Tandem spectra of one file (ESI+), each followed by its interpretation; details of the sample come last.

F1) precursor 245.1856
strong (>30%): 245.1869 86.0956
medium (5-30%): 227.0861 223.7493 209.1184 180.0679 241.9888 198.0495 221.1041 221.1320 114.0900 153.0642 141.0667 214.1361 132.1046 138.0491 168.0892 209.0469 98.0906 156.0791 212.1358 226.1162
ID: Ion formula C12H25N2O3+; adduct and structure open. A better scan would help confirm this. tR 113 s.

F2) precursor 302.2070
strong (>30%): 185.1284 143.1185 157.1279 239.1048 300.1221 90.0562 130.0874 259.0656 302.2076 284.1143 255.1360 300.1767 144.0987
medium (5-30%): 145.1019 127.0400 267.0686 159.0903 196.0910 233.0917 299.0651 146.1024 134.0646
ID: Ion formula C14H28N3O4+; adduct and structure open. A better scan would help confirm this. Much of the strong signal is not assigned to this ion. tR 115 s.

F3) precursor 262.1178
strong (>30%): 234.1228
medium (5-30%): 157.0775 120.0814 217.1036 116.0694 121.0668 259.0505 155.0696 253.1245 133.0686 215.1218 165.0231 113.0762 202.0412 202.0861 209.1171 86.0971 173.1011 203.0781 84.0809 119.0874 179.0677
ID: Tentatively Imazapyr, CC(C)C1(C)NC(c2ncccc2C(=O)O)=NC1=O (C13H15N3O3, [M+H]+). tR 116 s.

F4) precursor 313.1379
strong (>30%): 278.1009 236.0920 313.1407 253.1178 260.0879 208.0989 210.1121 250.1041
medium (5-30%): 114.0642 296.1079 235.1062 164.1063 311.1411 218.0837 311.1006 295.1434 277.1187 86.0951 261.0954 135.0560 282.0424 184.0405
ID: Best ion formula, uncertain: C14H21N2O6+. A better scan would help confirm this. tR 117 s.

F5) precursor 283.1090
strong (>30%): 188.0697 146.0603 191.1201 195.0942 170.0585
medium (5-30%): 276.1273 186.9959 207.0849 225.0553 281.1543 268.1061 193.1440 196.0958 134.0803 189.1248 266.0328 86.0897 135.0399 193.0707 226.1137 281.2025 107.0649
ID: Ion formula C16H15N2O3+; adduct and structure open. A better scan would help confirm this. tR 118 s.

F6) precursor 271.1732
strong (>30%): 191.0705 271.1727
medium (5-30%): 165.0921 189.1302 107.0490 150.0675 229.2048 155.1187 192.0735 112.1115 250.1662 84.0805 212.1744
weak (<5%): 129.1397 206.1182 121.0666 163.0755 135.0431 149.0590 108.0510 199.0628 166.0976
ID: Small ions: 112.1115 C7H14N+, 84.0805 C5H10N+. Formula: undetermined. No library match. tR 119 s.

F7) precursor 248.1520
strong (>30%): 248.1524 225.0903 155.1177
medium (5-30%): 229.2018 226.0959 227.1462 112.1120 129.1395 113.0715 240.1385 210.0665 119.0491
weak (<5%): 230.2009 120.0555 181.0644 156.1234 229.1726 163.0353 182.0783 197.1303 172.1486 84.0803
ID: Small ions: 155.1177 C8H15N2O+, 120.0555 C6H6N3+, 113.0715 C5H9N2O+, 112.1120 C7H14N+. Formula: undetermined. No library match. tR 122 s.

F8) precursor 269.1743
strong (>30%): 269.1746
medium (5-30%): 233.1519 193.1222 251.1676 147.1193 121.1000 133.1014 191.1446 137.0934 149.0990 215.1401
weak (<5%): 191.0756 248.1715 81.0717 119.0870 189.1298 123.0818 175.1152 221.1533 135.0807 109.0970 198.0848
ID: Best ion formula, uncertain: C15H25O4+. tR 122 s.

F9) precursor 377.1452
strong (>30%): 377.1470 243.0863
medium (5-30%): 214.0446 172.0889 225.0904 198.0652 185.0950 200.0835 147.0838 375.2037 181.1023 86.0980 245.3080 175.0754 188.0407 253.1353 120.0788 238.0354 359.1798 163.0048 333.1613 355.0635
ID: Tentatively Riboflavin, Cc1cc2nc3c(=O)[nH]c(=O)nc-3n(CC(O)C(O)C(O)CO)c2cc1C (C17H20N4O6, [M+H]+). tR 122 s.

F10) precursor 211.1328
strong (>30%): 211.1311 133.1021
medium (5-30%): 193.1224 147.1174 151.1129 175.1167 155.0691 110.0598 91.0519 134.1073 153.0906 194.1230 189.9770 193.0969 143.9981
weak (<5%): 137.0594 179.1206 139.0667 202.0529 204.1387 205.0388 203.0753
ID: Mass differences fit H2O to 193.1224, C2H4O2 to 151.1129, CH2O2 + H2O to 147.1174. Small ions: 147.1174 C11H15+. Formula: undetermined. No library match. tR 126 s.

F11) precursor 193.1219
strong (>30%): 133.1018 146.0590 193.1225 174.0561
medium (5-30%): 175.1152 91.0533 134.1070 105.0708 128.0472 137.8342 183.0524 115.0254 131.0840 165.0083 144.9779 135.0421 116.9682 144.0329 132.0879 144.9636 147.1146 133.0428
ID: Ion C12H17O2+, likely [M+H]+ of C12H16O2; structure open. tR 128 s.

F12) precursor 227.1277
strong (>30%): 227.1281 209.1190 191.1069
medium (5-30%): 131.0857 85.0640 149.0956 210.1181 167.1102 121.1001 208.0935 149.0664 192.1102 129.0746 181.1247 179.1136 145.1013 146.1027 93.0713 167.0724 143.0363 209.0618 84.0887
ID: Ion formula C12H19O4+; adduct and structure open. A better scan would help confirm this. tR 133 s.

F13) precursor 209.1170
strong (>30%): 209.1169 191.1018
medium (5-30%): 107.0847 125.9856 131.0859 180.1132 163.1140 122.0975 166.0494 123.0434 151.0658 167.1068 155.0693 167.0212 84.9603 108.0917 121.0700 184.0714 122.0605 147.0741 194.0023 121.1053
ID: Ion formula C12H17O3+; adduct and structure open. tR 133 s.

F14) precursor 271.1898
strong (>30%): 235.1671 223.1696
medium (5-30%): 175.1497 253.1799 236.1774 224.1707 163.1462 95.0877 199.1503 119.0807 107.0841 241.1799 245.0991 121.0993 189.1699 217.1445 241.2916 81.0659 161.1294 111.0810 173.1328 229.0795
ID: Best ion formula, uncertain: C15H27O4+. This ion alone may not settle the call. tR 135 s.

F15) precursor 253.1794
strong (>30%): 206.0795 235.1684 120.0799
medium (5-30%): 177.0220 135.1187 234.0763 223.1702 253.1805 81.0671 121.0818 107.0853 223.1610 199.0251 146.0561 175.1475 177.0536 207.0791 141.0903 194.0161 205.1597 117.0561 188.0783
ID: Mass differences fit H2O to 235.1684, CH2O to 223.1702. Small ions: 107.0853 C8H11+. Formula: undetermined. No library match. tR 135 s.

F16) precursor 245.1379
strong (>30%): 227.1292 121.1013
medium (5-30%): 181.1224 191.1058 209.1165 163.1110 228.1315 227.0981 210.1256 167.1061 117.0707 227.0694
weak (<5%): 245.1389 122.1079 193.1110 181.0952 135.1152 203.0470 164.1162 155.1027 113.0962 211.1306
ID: Ion C12H21O5+, likely [M+H]+ of C12H20O5; structure open. tR 137 s.
Peak formulas, by exact mass: 117.0707: C9H9+; 121.1013: C9H13+; 163.1110: C11H15O+; 167.1061: C10H15O2+; 181.1224: C11H17O2+; 191.1058: C12H15O2+; 209.1165: C12H17O3+; 245.1389: precursor

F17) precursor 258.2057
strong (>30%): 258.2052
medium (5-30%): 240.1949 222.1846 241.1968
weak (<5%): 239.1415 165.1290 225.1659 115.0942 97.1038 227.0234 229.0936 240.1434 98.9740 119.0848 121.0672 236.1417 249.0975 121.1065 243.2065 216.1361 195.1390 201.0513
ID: Ion C14H28NO3+, likely [M+H]+ of C14H27NO3; structure open. tR 139 s.
Peak formulas, by exact mass: 119.0848: C9H11+; 222.1846: C14H24NO+; 240.1949: C14H26NO2+; 258.2052: precursor

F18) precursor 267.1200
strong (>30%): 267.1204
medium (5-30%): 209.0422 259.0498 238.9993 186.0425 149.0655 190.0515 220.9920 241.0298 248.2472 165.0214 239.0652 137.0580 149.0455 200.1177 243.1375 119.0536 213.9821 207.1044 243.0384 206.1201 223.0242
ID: Best ion formula, uncertain: C12H20NaO5+. This ion alone may not settle the call. tR 140 s.

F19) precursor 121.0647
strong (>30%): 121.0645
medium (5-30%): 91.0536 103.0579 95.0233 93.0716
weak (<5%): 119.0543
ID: Ion formula C8H9O+; adduct and structure open. tR 140 s.

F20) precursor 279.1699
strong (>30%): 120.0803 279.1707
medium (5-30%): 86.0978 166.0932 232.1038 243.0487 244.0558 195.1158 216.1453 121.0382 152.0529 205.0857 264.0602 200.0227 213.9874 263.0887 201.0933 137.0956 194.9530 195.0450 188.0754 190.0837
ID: Ion C15H23N2O3+, likely [M+H]+ of C15H22N2O3; structure open. Class: Carboxylic acids and derivatives. tR 141 s.
Peak formulas, by exact mass: 120.0803: C8H10N+; 137.0956: C9H13O+; 205.0857: C12H13O3+; 279.1707: precursor

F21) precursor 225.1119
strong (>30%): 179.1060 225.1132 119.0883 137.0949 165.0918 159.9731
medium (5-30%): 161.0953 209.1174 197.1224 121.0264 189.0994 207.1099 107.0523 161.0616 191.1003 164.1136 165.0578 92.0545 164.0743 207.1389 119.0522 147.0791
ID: Ion formula C12H17O4+; adduct and structure open. tR 142 s.

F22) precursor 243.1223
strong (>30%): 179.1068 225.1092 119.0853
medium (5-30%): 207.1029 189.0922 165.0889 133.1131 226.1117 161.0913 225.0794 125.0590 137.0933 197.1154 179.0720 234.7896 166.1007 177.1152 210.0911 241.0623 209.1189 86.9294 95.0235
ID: Ion formula C12H19O5+; adduct and structure open. This ion alone may not settle the call. tR 143 s.

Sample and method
Sample origin: Mus musculus
Mass spectrometer: maXis
Sample metadata: material: feces
Dataset: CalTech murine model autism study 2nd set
